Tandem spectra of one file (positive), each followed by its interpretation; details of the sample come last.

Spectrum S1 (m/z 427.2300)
  (59.0497;81) C3H7O+
  (81.0701;90) C6H9+
  (89.0599;78) C4H9O2+
  (93.0701;95) C7H9+
  (95.0856;116) C7H11+
  (97.1014;76) C7H13+
  (99.0441;118) C5H7O2+
  (101.0599;464) C5H9O2+
  (107.0856;104) C8H11+
  (109.0649;70) C7H9O+
  (109.1014;97) C8H13+
  (119.0857;86) C9H11+
  (123.0805;87) C8H11O+
  (125.0962;155) C8H13O+
  (127.0756;74) C7H11O2+
  (127.1118;81) C8H15O+
  (133.1012;75) C10H13+
  (137.0962;114) C9H13O+
  (149.0599;79) C9H9O2+
  (155.1069;84) C9H15O2+
  (165.0913;174) C10H13O2+
  (427.2278;999) precursor
Likely formula C20H36O8 ([M+Na]+, ion C20H36NaO8+). This ion alone may not settle the call. Elutes at 3.2 min.

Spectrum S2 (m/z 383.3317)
  (69.0703;570) C5H9+
  (81.0702;986) C6H9+
  (85.0650;496) C5H9O+
  (93.0700;566) C7H9+
  (95.0856;782) C7H11+
  (99.0442;845)
  (99.0806;717) C6H11O+
  (107.0856;612) C8H11+
  (109.1013;567) C8H13+
  (119.0856;365) C9H11+
  (121.1013;718) C9H13+
  (123.0805;369) C8H11O+
  (133.1012;493) C10H13+
  (135.1169;390) C10H15+
  (145.1014;523) C11H13+
  (147.1169;575) C11H15+
  (149.0599;373)
  (159.1171;759) C12H15+
  (213.1638;473) C16H21+
  (223.1331;430)
  (255.2106;999) C19H27+
  (383.3312;997) precursor
Best ion formula, uncertain: C27H43O+. Class: Steroids and steroid derivatives. Elutes at 3.2 min.

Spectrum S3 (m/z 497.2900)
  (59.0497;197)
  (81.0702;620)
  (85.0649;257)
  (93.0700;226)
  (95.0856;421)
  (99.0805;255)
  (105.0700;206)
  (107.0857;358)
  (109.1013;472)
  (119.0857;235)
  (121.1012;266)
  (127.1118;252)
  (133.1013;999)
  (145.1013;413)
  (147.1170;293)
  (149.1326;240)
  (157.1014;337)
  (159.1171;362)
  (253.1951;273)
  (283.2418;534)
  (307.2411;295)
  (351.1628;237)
Ranked ion formulas (unconfirmed): C30H41O6+ (score 0.70, explains 96%); C23H46O9P+ (score 0.22, explains 100%). Under C30H41O6+: fragment formulas: 307.2411 C23H31+, 283.2418 C21H31+, 253.1951 C19H25+, 159.1171 C12H15+, 157.1014 C12H13+, 149.1326 C11H17+, 147.1170 C11H15+, 145.1013 C11H13+, 133.1013 C10H13+, 127.1118 C8H15O+, 121.1012 C9H13+, 119.0857 C9H11+, 109.1013 C8H13+, 107.0857 C8H11+, 105.0700 C8H9+, 99.0805 C6H11O+, 95.0856 C7H11+, 93.0700 C7H9+, 85.0649 C5H9O+, 81.0702 C6H9+, 59.0497 C3H7O+. Elutes at 3.2 min.

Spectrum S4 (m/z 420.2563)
  (67.0546;231) C5H7+
  (69.0703;203) C5H9+
  (81.0701;282) C6H9+
  (83.0857;317) C6H11+
  (93.0700;220) C7H9+
  (95.0856;661) C7H11+
  (97.1013;541) C7H13+
  (107.0856;264) C8H11+
  (109.1013;343) C8H13+
  (121.1012;267) C9H13+
  (125.0962;751) C8H13O+
  (133.1013;353) C10H13+
  (139.1119;318) C9H15O+
  (151.1119;325) C10H15O+
  (189.1123;627) C9H17O4+
  (203.1276;294) C10H19O4+
  (213.1122;267) C11H17O4+
  (215.1280;753) C11H19O4+
  (227.1280;999) C12H19O4+
  (245.1382;463) C12H21O5+
  (385.2222;739) C20H33O7+ (H2O + NH3 lost)
  (401.2540;325)
Best ion formula, uncertain: C20H38NO8+. Elutes at 3.1 min.

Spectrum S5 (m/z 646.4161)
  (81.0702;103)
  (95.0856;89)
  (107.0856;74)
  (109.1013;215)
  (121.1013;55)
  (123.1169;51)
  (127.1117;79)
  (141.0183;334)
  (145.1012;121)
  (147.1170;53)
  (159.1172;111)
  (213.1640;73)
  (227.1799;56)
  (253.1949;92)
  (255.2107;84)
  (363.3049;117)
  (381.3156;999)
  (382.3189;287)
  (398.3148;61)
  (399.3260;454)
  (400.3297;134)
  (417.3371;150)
Likely formula C33H56O11 ([M+NH4]+, ion C33H60NO11+). Elutes at 3.1 min.

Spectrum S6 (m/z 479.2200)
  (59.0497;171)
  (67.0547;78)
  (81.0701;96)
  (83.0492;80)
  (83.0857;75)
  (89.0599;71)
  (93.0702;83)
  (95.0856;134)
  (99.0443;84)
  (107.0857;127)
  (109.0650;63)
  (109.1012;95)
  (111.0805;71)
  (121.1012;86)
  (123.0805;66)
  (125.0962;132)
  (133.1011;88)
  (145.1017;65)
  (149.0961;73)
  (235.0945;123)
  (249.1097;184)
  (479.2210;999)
By mass alone: 145.1017 C11H13+, 133.1011 C10H13+, 121.1012 C9H13+, 109.1012 C8H13+, 107.0857 C8H11+, 95.0856 C7H11+, 93.0702 C7H9+, 89.0599 C4H9O2+, 83.0857 C6H11+, 81.0701 C6H9+, 67.0547 C5H7+, 59.0497 C3H7O+. Often a marker: 89.0599 (polyethylene glycol unit); isomers are possible. Elutes at 3.2 min.

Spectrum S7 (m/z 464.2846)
  (81.0701;366) C6H9+
  (93.0700;188) C7H9+
  (95.0856;271) C7H11+
  (97.1013;436) C7H13+
  (107.0856;345) C8H11+
  (109.1013;194) C8H13+
  (119.0857;178) C9H11+
  (121.1012;426) C9H13+
  (125.0962;678) C8H13O+
  (126.0220;181)
  (133.0649;483) C9H9O+
  (133.1013;200) C10H13+
  (139.1118;493) C9H15O+
  (189.1123;561) C9H17O4+
  (203.1277;582) C10H19O4+
  (227.1279;722) C12H19O4+
  (241.1434;798) C13H21O4+
  (245.1382;999) C12H21O5+
  (249.1096;294)
  (259.1537;932) C13H23O5+
  (411.2389;261) C22H35O7+ (2 H2O + NH3 lost)
  (429.2484;636) C22H37O8+ (H2O + NH3 lost)
Best ion formula, uncertain: C22H42NO9+. Elutes at 3.2 min.

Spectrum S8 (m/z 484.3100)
  (59.0496;20)
  (69.0702;33)
  (81.0701;22)
  (87.0442;69) C4H7O2+
  (89.0598;106) C4H9O2+
  (93.0700;25)
  (95.0855;20)
  (97.0649;18)
  (99.0441;61) C5H7O2+
  (103.0391;460) C4H7O3+
  (107.0855;25)
  (131.0704;36)
  (133.0860;63) C6H13O3+
  (135.1169;52) C10H15+
  (147.0653;42) C6H11O4+
  (153.1275;18)
  (162.1126;102) C7H16NO3+
  (177.1125;22)
  (191.0912;26)
  (197.1537;999) C12H21O2+
  (198.1570;125)
  (297.1540;34)
Likely formula C22H42O10 ([M+NH4]+, ion C22H46NO10+). Elutes at 3.2 min.

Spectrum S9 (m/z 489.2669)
  (81.0700;81) C6H9+
  (83.0493;58) C5H7O+
  (93.0701;67) C7H9+
  (95.0856;87) C7H11+
  (97.0649;55) C6H9O+
  (97.1013;54) C7H13+
  (99.0441;60) C5H7O2+
  (107.0856;117) C8H11+
  (109.1012;103) C8H13+
  (119.0856;53) C9H11+
  (121.1012;76) C9H13+
  (123.0804;53) C8H11O+
  (125.0962;116) C8H13O+
  (133.1013;69) C10H13+
  (135.1168;61) C10H15+
  (163.1120;60) C11H15O+
  (173.0963;73) C12H13O+
  (227.1277;122) C12H19O4+
  (261.1303;96) C10H22NaO6+
  (319.1362;319) C12H24NaO8+
  (431.2621;58)
  (489.2672;999) precursor
Best ion formula, uncertain: C22H42NaO10+. Elutes at 3.2 min.

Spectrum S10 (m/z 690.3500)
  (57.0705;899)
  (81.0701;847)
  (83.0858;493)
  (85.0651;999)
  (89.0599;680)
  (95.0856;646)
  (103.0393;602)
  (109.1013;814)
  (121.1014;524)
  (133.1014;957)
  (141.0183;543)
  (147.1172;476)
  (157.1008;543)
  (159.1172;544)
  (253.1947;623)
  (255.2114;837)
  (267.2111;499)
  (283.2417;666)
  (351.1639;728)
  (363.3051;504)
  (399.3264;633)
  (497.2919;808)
By mass alone: 159.1172 C12H15+, 157.1008 C12H13+, 147.1172 C11H15+, 133.1014 C10H13+, 121.1014 C9H13+, 109.1013 C8H13+, 103.0393 C4H7O3+, 95.0856 C7H11+, 89.0599 C4H9O2+, 83.0858 C6H11+, 81.0701 C6H9+, 57.0705 C4H9+. Often a marker: 89.0599 (polyethylene glycol unit); isomers are possible. Ranked ion formulas (unconfirmed): C36H52NO12+ (score 0.17, explains 100%). Elutes at 3.2 min.

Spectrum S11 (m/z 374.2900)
  (59.0497;399) C3H7O+
  (69.0339;406) C4H5O+
  (81.0702;385) C6H9+
  (93.0700;390) C7H9+
  (95.0856;745) C7H11+
  (97.0285;391) C5H5O2+
  (99.0442;374) C5H7O2+
  (107.0856;523) C8H11+
  (109.1013;503) C8H13+
  (113.0599;521) C6H9O2+
  (119.0856;353) C9H11+
  (121.1012;352) C9H13+
  (123.0806;335) C8H11O+
  (125.0963;673) C8H13O+
  (133.1013;416) C10H13+
  (137.0963;356) C9H13O+
  (149.0963;359) C10H13O+
  (155.1068;999) C9H15O2+
  (167.0702;346) C9H11O3+
  (185.0809;663) C9H13O4+
  (227.1280;671)
  (275.2004;368) C18H27O2+ (C2H13NO3 lost)
Best ion formula, uncertain: C20H40NO5+. Elutes at 3.1 min.

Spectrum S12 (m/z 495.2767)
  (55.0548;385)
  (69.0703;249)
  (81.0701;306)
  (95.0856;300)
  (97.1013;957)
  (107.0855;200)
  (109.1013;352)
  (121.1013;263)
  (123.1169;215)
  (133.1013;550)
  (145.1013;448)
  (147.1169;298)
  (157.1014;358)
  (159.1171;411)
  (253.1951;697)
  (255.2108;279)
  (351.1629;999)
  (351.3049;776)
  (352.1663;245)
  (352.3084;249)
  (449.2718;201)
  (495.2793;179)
Losses from the precursor: CH2O2 to 449.2718. By mass alone: 159.1171 C12H15+, 157.1014 C12H13+, 147.1169 C11H15+, 145.1013 C11H13+, 133.1013 C10H13+, 123.1169 C9H15+, 121.1013 C9H13+, 109.1013 C8H13+, 107.0855 C8H11+, 97.1013 C7H13+, 95.0856 C7H11+, 81.0701 C6H9+, 69.0703 C5H9+, 55.0548 C4H7+. Ranked ion formulas (unconfirmed): C27H43O6S+ (score 0.33, explains 92%). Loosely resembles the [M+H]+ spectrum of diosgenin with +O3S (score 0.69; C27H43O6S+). Elutes at 3.1 min.

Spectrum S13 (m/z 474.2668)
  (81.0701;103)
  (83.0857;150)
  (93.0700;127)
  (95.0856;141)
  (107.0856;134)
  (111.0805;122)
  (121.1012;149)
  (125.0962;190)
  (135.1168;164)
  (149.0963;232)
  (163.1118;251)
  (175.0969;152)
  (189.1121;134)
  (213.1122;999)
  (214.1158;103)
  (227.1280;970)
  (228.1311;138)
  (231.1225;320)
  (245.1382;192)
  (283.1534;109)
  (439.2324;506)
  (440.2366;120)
Losses from the precursor: H2O + NH3 to 439.2324. By mass alone: 135.1168 C10H15+, 121.1012 C9H13+, 107.0856 C8H11+, 95.0856 C7H11+, 93.0700 C7H9+, 83.0857 C6H11+, 81.0701 C6H9+. Elutes at 3.2 min.

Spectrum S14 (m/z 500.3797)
  (57.0340;67) C3H5O+
  (59.0497;999) C3H7O+
  (60.0530;29)
  (81.0702;14)
  (93.0700;15)
  (95.0856;19)
  (97.0649;14)
  (99.0442;15)
  (99.0806;26)
  (101.0964;16)
  (107.0855;17)
  (109.1014;14)
  (115.0755;40) C6H11O2+
  (117.0911;382) C6H13O2+
  (118.0942;21)
  (121.1010;15)
  (123.0806;14)
  (125.0960;17)
  (133.1013;14)
  (175.1331;138) C9H19O3+
  (233.1750;42) C12H25O4+
  (447.3486;22)
[M+NH4]+ of C24H50O9, probably PPG (8), CC(O)COC(C)COC(C)COC(C)COC(C)COC(C)COC(C)COC(C)CO. Class: Organooxygen compounds. Elutes at 3.1 min.
Chance of each structure for C24H50O9 [M+NH4]+: PPG (8), CC(O)COC(C)COC(C)COC(C)COC(C)COC(C)COC(C)COC(C)CO, p=71% | CC(O)COC(C)COC(C)COC(C)COCC(C)OCC(C)OCC(C)OCC(C)O, p=6% | none of these, p=23%

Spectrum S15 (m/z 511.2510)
  (55.0548;113) C4H7+
  (59.0497;49) C3H7O+
  (77.0236;67) C2H5O3+
  (81.0702;81) C6H9+
  (93.0700;57) C7H9+
  (95.0856;79) C7H11+
  (99.0442;58) C5H7O2+
  (107.0856;87) C8H11+
  (109.0649;50) C7H9O+
  (109.1012;78) C8H13+
  (119.0855;63) C9H11+
  (121.1011;64) C9H13+
  (123.0806;62) C8H11O+
  (125.0963;108) C8H13O+
  (127.1119;50) C8H15O+
  (131.0704;526) C6H11O3+
  (133.1013;74) C10H13+
  (145.1011;63) C11H13+
  (163.1118;48) C11H15O+
  (267.1202;305) C12H20NaO5+
  (323.1465;86) C15H24NaO6+
  (511.2504;999) precursor
Best ion formula, uncertain: C24H40NaO10+. This ion alone may not settle the call. Elutes at 3.1 min.

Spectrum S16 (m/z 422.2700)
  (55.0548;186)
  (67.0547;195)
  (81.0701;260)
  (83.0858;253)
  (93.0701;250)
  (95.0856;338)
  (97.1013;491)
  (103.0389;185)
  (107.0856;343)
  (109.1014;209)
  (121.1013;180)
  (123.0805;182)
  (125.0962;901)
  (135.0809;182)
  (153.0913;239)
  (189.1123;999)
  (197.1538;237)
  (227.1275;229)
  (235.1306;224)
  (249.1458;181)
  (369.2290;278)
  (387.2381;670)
By mass alone: 121.1013 C9H13+, 109.1014 C8H13+, 107.0856 C8H11+, 103.0389 C4H7O3+, 97.1013 C7H13+, 95.0856 C7H11+, 93.0701 C7H9+, 83.0858 C6H11+, 81.0701 C6H9+, 67.0547 C5H7+, 55.0548 C4H7+. Elutes at 3.2 min.

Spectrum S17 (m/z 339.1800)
  (81.0701;190) C6H9+
  (85.0286;168) C4H5O2+
  (89.0234;555) C3H5O3+
  (93.0701;153) C7H9+
  (95.0857;222) C7H11+
  (99.0806;120) C6H11O+
  (107.0855;168) C8H11+
  (109.0649;108) C7H9O+
  (109.1013;141) C8H13+
  (121.1013;133) C9H13+
  (123.0804;188) C8H11O+
  (125.0961;198) C8H13O+
  (133.1010;151) C10H13+
  (135.0806;143) C9H11O+
  (151.0757;196) C9H11O2+
  (151.1118;110) C10H15O+
  (181.0627;135)
  (303.1793;541)
  (304.1829;155)
  (305.1749;115)
  (321.2060;128)
  (339.1786;999) precursor
Best ion formula, uncertain: C16H28NaO6+. This ion alone may not settle the call. Elutes at 3.2 min.

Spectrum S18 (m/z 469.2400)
  (55.0548;105) C4H7+
  (81.0701;179) C6H9+
  (83.0857;147) C6H11+
  (89.0599;288) C4H9O2+
  (93.0699;151) C7H9+
  (95.0856;186) C7H11+
  (97.1013;312) C7H13+
  (99.0441;133) C5H7O2+
  (107.0856;189) C8H11+
  (109.1012;146) C8H13+
  (125.0962;409) C8H13O+
  (133.0861;221) C6H13O3+
  (133.1013;217) C10H13+
  (140.0683;231)
  (161.0962;119) C11H13O+
  (189.1117;202) C9H17O4+
  (197.1538;173) C12H21O2+
  (211.0943;108) C9H16NaO4+
  (225.1106;144) C10H18NaO4+
  (227.1276;165) C12H19O4+
  (281.1349;110) C13H22NaO5+
  (469.2397;999) precursor
Best ion formula, uncertain: C22H38NaO9+. Elutes at 3.2 min.

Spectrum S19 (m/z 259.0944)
  (55.0548;40) C4H7+
  (57.0704;40) C4H9+
  (69.0702;80) C5H9+
  (71.0859;29) C5H11+
  (81.0701;57) C6H9+
  (83.0858;67) C6H11+
  (85.0648;30) C5H9O+
  (93.0699;27) C7H9+
  (95.0857;60) C7H11+
  (97.1013;48) C7H13+
  (99.0441;25) C5H7O2+
  (99.0803;23) C6H11O+
  (101.0598;20) C5H9O2+
  (107.0858;21) C8H11+
  (109.1013;25) C8H13+
  (121.1011;32) C9H13+
  (136.0525;24)
  (202.1074;20)
  (213.1549;34)
  (240.2688;299)
  (241.2723;84)
  (259.0938;999) precursor
Likely formula C13H16O4 ([M+Na]+, ion C13H16NaO4+). Elutes at 3.2 min.

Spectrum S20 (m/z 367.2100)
  (69.0703;145) C5H9+
  (71.0859;109) C5H11+
  (81.0702;185) C6H9+
  (83.0857;103) C6H11+
  (93.0700;148) C7H9+
  (95.0856;227) C7H11+
  (105.0700;109) C8H9+
  (107.0856;172) C8H11+
  (109.1013;155) C8H13+
  (119.0857;129) C9H11+
  (121.1013;179) C9H13+
  (133.1013;173) C10H13+
  (135.1170;104) C10H15+
  (139.1116;101) C9H15O+
  (145.1013;186) C11H13+
  (147.1170;442) C11H15+
  (159.1171;274) C12H15+
  (161.1327;118) C12H17+
  (173.1326;105) C13H17+
  (213.1640;187) C16H21+
  (255.2107;171) C19H27+
  (367.2096;999) precursor
Best ion formula, uncertain: C20H31O6+. This ion alone may not settle the call. Elutes at 3.1 min.

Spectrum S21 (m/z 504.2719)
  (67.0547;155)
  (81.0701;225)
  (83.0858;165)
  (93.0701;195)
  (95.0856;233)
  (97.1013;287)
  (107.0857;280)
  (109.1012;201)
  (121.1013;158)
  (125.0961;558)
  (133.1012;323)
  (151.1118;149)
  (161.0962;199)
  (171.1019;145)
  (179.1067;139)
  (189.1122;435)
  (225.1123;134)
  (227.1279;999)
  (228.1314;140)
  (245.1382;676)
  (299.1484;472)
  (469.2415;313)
By mass alone: 133.1012 C10H13+, 121.1013 C9H13+, 109.1012 C8H13+, 107.0857 C8H11+, 97.1013 C7H13+, 95.0856 C7H11+, 93.0701 C7H9+, 83.0858 C6H11+, 81.0701 C6H9+, 67.0547 C5H7+. Elutes at 3.2 min.

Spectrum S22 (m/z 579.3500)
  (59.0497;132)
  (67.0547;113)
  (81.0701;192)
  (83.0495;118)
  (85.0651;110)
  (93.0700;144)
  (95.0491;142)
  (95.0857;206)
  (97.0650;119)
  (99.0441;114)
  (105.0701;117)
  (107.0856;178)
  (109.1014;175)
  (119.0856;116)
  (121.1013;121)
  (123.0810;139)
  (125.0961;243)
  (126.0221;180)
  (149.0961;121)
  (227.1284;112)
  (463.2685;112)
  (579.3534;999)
By mass alone: 123.0810 C8H11O+, 121.1013 C9H13+, 119.0856 C9H11+, 109.1014 C8H13+, 107.0856 C8H11+, 105.0701 C8H9+, 95.0857 C7H11+, 93.0700 C7H9+, 81.0701 C6H9+, 67.0547 C5H7+, 59.0497 C3H7O+. Ranked ion formulas (unconfirmed): C32H51O9+ (score 0.12, explains 94%); C30H52NaO9+ (score 0.08, explains 94%). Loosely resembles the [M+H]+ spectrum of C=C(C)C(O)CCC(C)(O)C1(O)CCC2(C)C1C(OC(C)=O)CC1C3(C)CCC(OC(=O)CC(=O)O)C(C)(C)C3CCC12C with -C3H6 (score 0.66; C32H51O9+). Elutes at 3.1 min.

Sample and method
Sample origin: Homo sapiens
Instrument: Q Exactive
This injection: extract: ethanol-water (9:1); method: C18 reverse phase, positive ESI, Q Exactive; material: feces
